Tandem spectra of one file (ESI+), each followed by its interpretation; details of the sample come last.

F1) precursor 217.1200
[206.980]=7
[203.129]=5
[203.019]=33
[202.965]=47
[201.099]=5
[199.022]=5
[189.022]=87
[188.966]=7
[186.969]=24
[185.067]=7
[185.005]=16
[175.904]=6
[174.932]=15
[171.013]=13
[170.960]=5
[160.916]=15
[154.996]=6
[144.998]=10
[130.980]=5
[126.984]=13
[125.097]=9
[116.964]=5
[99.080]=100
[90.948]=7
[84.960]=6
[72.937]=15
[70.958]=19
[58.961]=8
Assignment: Tentative composition C12H18NaO2+. Another ion of the same compound would help confirm this. The spectrum may be mixed. RT = 565 s Collision energy 32.

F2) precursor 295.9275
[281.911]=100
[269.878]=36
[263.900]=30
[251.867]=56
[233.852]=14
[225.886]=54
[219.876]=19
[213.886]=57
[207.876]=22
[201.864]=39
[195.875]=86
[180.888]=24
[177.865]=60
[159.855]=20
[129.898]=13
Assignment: Likely inorganic or metal-containing ion. Estimated probability 0.80. RT = 569 s Collision energy 32.

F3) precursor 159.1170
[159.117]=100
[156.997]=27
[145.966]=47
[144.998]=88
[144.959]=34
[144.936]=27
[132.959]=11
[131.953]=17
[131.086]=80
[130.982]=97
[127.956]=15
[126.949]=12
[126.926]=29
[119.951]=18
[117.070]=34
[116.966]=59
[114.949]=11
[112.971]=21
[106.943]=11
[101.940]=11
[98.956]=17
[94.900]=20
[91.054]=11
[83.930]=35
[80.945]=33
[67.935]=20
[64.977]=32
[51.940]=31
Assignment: Tentative composition C12H15+. May be an in-source fragment. The spectrum may be mixed. RT = 565 s Collision energy 32.

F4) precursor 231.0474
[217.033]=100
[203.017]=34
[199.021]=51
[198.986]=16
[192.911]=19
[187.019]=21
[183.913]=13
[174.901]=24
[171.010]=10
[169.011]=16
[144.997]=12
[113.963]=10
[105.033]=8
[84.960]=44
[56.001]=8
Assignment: Neutral losses: C2H4 to 203.017, CH4O to 199.021. The spectrum may be mixed. RT = 568 s Collision energy 32.

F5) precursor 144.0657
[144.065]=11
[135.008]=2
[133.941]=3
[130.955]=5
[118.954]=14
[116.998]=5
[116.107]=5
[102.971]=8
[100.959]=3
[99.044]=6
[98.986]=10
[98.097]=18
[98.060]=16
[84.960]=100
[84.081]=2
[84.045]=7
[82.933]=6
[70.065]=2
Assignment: Tentative composition C6H10NO3+. The call may need more than this one scan. Some main peaks are unassigned, so the spectrum may be mixed. The spectrum may be mixed. RT = 568 s Collision energy 32.

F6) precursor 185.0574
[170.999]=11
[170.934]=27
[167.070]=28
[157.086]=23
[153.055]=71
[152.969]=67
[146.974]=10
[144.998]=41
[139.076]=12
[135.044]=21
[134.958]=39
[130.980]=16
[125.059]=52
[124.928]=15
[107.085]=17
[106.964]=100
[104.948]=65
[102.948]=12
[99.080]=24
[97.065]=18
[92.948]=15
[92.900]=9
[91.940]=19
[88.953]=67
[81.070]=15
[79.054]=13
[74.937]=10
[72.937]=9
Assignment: The ion is C10H10NaO2+. Another ion of the same compound would help confirm this. Some main peaks are unassigned, so the spectrum may be mixed. The spectrum may be mixed. RT = 565 s Collision energy 32.

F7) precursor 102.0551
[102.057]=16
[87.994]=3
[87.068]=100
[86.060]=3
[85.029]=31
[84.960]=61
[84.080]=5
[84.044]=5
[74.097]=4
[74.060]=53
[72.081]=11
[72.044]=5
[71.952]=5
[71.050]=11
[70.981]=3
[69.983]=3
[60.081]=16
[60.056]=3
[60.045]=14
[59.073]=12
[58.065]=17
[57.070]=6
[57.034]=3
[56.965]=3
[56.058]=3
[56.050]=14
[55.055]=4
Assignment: C4H8NO2+; most likely C4H7NO2 as [M+H]+. No structure assigned. The spectrum may be mixed. RT = 567 s Collision energy 32.

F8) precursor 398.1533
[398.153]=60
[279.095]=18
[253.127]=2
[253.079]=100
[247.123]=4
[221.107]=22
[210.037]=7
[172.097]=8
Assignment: Likely O=C(O)COCCN1CCN(C2=Nc3ccccc3Sc3ccccc32)CC1 (C21H23N3O3S, [M+H]+). Estimated probability 0.75. RT = 569 s Collision energy 32.
Ranked candidates for C21H23N3O3S [M+H]+: 0.75 O=C(O)COCCN1CCN(C2=Nc3ccccc3Sc3ccccc32)CC1; 0.25 other
Assigned peaks: 172.097 C8H14NO3+; 210.037 C13H8NS+ loss of C8H16N2O3; 221.107 C15H13N2+ loss of C6H11NO3S; 247.123 C17H15N2+ loss of C4H9NO3S; 253.079 C15H13N2S+ loss of C6H11NO3; 279.095 C17H15N2S+ loss of C4H9NO3; 398.153 precursor

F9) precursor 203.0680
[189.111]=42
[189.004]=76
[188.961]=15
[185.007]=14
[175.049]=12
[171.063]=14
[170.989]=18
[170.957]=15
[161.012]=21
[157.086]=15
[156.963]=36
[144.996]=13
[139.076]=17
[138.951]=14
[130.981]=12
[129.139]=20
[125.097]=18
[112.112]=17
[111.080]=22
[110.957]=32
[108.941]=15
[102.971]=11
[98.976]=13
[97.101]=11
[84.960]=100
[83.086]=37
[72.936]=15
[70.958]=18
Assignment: Fragments with one fitting formula: 111.080 C7H11O+, 83.086 C6H11+. The spectrum may be mixed. RT = 571 s Collision energy 32.

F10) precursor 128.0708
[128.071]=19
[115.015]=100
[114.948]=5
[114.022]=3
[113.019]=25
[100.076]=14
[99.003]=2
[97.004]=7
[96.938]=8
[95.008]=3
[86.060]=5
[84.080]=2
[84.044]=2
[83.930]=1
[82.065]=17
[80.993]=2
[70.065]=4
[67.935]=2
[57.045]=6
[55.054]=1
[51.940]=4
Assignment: The ion is C6H10NO2+. A better scan would help confirm this. Some main peaks are unassigned, so the spectrum may be mixed. The spectrum may be mixed. RT = 566 s Collision energy 32.

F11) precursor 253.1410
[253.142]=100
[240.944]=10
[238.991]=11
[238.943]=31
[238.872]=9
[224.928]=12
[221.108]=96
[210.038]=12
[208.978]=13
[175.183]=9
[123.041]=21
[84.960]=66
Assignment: Tentative composition C12H22NaO4+. Another ion of the same compound would help confirm this. The spectrum may be mixed. RT = 569 s Collision energy 32.

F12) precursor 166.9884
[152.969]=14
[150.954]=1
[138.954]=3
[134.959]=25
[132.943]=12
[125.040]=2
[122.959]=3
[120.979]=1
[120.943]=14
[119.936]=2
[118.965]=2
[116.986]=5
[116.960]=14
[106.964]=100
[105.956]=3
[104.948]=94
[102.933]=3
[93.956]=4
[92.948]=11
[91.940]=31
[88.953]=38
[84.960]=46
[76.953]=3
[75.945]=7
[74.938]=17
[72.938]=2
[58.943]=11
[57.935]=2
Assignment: Likely inorganic or metal-containing ion. Estimated probability 0.80. The spectrum may be mixed. RT = 568 s Collision energy 32.

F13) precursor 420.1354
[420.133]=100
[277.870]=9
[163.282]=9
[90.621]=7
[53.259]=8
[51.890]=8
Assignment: The ion is C21H23N3NaO3S+. Another ion of the same compound would help confirm this. RT = 571 s Collision energy 32.

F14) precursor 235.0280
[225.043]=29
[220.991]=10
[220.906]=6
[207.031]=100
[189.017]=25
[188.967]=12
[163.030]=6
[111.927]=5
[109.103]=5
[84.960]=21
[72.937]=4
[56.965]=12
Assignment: Likely siloxane background ion. Estimated probability 0.95. The spectrum may be mixed. RT = 563 s Collision energy 32.

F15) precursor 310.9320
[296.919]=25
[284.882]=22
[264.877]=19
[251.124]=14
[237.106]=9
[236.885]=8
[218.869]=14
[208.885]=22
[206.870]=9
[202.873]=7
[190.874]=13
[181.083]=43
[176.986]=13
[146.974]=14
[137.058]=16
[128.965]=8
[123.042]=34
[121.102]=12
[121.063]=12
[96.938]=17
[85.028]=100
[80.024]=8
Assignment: Likely inorganic or metal-containing ion. Estimated probability 0.80. The spectrum may be mixed. RT = 565 s Collision energy 32.

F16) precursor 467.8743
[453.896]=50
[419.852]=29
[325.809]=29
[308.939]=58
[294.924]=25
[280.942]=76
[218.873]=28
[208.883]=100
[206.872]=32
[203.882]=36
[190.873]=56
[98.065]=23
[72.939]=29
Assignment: Likely inorganic or metal-containing ion. Estimated probability 0.80. RT = 570 s Collision energy 32.

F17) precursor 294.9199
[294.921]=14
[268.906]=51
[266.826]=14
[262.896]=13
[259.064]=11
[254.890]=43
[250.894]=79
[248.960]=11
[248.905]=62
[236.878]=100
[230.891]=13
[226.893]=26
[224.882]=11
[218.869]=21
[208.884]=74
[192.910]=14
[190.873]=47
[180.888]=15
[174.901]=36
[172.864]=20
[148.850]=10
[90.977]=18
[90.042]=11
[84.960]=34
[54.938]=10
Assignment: Likely inorganic or metal-containing ion. Estimated probability 0.80. The spectrum may be mixed. RT = 563 s Collision energy 32.

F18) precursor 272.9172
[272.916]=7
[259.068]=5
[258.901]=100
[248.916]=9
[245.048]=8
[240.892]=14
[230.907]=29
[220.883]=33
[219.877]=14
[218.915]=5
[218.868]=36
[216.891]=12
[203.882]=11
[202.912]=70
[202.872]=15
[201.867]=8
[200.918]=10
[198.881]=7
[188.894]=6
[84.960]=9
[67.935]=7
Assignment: Likely inorganic or metal-containing ion. Estimated probability 0.80. The spectrum may be mixed. RT = 566 s Collision energy 32.

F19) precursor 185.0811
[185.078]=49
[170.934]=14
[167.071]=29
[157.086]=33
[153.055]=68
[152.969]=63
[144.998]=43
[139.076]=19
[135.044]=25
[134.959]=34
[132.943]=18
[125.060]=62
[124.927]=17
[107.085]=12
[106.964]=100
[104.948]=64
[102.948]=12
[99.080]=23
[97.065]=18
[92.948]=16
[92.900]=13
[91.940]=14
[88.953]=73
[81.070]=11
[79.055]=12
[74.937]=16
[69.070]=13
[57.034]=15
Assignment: Tentative composition C9H13O4+. Some main peaks are unassigned, so the spectrum may be mixed. The spectrum may be mixed. RT = 567 s Collision energy 32.

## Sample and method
Sample origin: Homo sapiens
Mass spectrometer: Thermo Q Exactive HF-X Orbitrap
Run type: standard
Material: NIST SRM 1950 blood plasma
Sample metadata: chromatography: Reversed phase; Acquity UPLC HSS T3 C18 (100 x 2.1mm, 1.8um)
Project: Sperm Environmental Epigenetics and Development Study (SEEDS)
